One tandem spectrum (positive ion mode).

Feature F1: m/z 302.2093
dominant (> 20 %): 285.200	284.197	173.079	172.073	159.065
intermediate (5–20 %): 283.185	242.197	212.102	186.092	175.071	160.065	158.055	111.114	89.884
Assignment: Best ion formula, uncertain: C19H28NO2+. Some main peaks are unassigned, so the spectrum may be mixed. Retention time: 5.0 min.

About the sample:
Study organism: Homo sapiens
MS platform: maXis
Preparation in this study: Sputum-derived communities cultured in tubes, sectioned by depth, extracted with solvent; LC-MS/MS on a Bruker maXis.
Sample metadata: treatment: untreated; material: sputum culture section
Project: 3D WinCF Tubes
Repository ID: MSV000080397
